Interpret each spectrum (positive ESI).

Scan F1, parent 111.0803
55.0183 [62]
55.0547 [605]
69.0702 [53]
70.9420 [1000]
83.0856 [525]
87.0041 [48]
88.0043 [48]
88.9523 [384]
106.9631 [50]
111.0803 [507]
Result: Composition C7H11O+; not identified further. Eluted at 109 s.

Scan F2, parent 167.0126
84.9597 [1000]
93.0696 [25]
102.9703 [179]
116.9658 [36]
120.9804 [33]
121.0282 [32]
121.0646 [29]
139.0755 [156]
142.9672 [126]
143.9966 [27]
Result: Reads as calcium adduct ion (CaC5H7N2O2+). Eluted at 112 s.

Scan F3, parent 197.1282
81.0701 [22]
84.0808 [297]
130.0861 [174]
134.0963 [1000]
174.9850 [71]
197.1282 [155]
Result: [M+H]+ of C10H16N2O2, probably alpha-Amino-1H-pyrrole-1-hexanoic acid, NC(CCCCn1cccc1)C(=O)O. Likely class: Carboxylic acids and derivatives. Eluted at 113 s.
Structure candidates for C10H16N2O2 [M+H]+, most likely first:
  alpha-Amino-1H-pyrrole-1-hexanoic acid, NC(CCCCn1cccc1)C(=O)O, p=72%
  something else, p=28%
Peaks:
  m/z 84.0808 C5H10N+
  m/z 130.0861 C6H12NO2+ (*CCCCC(N)C(=O)O)
  m/z 134.0963 C9H12N+
  m/z 197.1282 precursor

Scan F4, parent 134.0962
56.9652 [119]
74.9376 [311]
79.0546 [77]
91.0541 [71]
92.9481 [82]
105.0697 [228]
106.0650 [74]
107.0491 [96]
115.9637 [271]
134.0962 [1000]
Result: Composition C9H12N+; not identified further. May be an in-source fragment. Eluted at 116 s.

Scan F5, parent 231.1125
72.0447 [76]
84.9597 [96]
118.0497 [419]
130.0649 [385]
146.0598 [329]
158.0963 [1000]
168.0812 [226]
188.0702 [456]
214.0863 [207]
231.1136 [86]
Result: [M+H]+ of C13H14N2O2, probably Tetrahydroharman-3-carboxylic acid, CC1NC(C(=O)O)Cc2c1[nH]c1ccccc21. Eluted at 116 s.
Structure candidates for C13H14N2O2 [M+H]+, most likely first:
  Tetrahydroharman-3-carboxylic acid, CC1NC(C(=O)O)Cc2c1[nH]c1ccccc21, p=86%
  something else, p=14%
Peaks:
  m/z 72.0447 C3H6NO+
  m/z 130.0649 C9H8N+ indolylmethyl (quinolinium)
  m/z 146.0598 C9H8NO+
  m/z 158.0963 C11H12N+
  m/z 168.0812 C12H10N+
  m/z 188.0702 C11H10NO2+
  m/z 214.0863 C13H12NO2+
  m/z 231.1136 precursor

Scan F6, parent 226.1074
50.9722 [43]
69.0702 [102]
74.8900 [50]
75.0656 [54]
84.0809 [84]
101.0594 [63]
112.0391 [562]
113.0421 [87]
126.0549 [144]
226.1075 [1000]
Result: Tentative composition C11H16NO4+. Eluted at 117 s.
Peaks:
  m/z 69.0702 C5H9+
  m/z 84.0809 C5H10N+
  m/z 101.0594 C5H9O2+
  m/z 112.0391 C5H6NO2+
  m/z 126.0549 C6H8NO2+
  m/z 226.1075 precursor

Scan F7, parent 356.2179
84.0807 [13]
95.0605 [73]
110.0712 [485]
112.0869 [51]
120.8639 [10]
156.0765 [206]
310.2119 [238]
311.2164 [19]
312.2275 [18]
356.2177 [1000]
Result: Tentative composition C17H30N3O5+. Likely class: Carboxylic acids and derivatives. This scan alone may not settle the call. Eluted at 117 s.
Peaks:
  m/z 95.0605 C5H7N2+
  m/z 110.0712 C5H8N3+
  m/z 112.0869 C5H10N3+
  m/z 156.0765 C6H10N3O2+
  m/z 310.2119 C16H28N3O3+
  m/z 356.2177 precursor

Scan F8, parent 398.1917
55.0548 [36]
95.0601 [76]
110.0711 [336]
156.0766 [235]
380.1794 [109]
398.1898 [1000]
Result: Likely formula C18H27N3O7 ([M+H]+, ion C18H28N3O7+). This scan alone may not settle the call. Eluted at 118 s.
Peaks:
  m/z 55.0548 C4H7+
  m/z 95.0601 C5H7N2+
  m/z 110.0711 C5H8N3+
  m/z 156.0766 C6H10N3O2+
  m/z 398.1898 precursor

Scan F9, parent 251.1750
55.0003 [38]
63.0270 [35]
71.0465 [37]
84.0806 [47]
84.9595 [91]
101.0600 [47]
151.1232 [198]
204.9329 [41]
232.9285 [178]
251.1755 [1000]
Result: Tentative composition C14H23N2O2+. This scan alone may not settle the call. Eluted at 119 s.

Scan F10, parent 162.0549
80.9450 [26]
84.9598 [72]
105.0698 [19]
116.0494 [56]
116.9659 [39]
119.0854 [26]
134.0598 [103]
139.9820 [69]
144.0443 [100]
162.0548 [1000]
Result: Likely formula C9H7NO2 ([M+H]+, ion C9H8NO2+). Eluted at 122 s.
Structure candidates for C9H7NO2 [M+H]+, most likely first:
  2,4-Quinolinediol, Oc1cc(O)c2ccccc2n1, p=13%
  2,3-dihydroisoquinoline-1,4-dione, O=C1CNC(=O)c2ccccc21, p=4%
  quinoline-2,6-diol, Oc1ccc2nc(O)ccc2c1, p=3%
  1,2-dihydroisoquinoline-3,4-dione, O=C1NCc2ccccc2C1=O, p=3%
  something else, p=77%
Peaks:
  m/z 116.0494 C8H6N+
  m/z 134.0598 C8H8NO+
  m/z 144.0443 C9H6NO+
  m/z 162.0548 precursor

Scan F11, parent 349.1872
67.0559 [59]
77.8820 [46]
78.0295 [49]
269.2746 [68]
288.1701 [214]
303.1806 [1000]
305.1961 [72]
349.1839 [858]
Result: Candidate ion formulas, none certain: C17H25N4O4+ 0.28. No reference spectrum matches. Eluted at 122 s.

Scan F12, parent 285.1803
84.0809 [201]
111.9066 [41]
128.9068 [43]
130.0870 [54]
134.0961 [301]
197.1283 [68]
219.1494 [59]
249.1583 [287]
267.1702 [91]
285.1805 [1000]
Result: Tentative composition C14H25N2O4+. This scan alone may not settle the call. Eluted at 122 s.
Structure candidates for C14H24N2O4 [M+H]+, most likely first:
  OCCN(CCO)c1ccccc1N(CCO)CCO, p=19%
  CC(C)(C)CCc1nc2n(c1CO)CC(O)C(O)C2O, p=4%
  CC(C)(C)CCc1cn2c(n1)C(O)C(O)C(O)C2CO, p=3%
  something else, p=74%
Peaks:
  m/z 84.0809 C5H10N+
  m/z 130.0870 C6H12NO2+
  m/z 134.0961 C9H12N+
  m/z 197.1283 C10H17N2O2+
  m/z 219.1494 C13H19N2O+
  m/z 267.1702 C14H23N2O3+
  m/z 285.1805 precursor

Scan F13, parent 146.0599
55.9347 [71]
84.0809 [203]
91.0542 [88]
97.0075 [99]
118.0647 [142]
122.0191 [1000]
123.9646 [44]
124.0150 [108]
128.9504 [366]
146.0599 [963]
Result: Composition C9H8NO+; not identified further. This scan alone may not settle the call. Some main peaks are unassigned, so the spectrum may be mixed. Eluted at 123 s.

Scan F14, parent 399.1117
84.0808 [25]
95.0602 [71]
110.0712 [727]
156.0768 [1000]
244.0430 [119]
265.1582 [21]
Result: Candidate ion formulas, none certain: C19H19N4O4S+ 0.78. Top candidate: [M+H]+ of C19H18N4O4S. Under C19H19N4O4S+: peaks explained: 244.0430 C13H10NO2S+, 156.0768 C6H10N3O2+, 110.0712 C5H8N3+, 95.0602 C5H7N2+. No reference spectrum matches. Eluted at 124 s.

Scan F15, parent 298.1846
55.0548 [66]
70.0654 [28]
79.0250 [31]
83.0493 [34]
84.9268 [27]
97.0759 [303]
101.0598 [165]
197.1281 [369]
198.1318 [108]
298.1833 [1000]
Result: Low-mass fragments fit 101.0598 C5H9O2+, 97.0759 C5H9N2+, 83.0493 C5H7O+, 70.0654 C4H8N+, 55.0548 C4H7+. No confident formula. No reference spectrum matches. Eluted at 124 s.

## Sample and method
Source: Mus musculus
MS platform: Q Exactive
Study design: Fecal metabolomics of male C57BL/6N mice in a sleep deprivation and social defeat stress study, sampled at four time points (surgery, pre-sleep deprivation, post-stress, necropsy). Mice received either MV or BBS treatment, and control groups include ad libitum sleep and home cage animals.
Treatment: BBS (control)
Time: surgery
Material: stool
Extract: methanol-water (1:1)
Sleep: ad libitum
Latitude and longitude as deposited: 42.06 N, 87.67 W
Strain: C57BL/6N
Method: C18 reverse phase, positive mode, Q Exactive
Project: ONR Primary - Stool
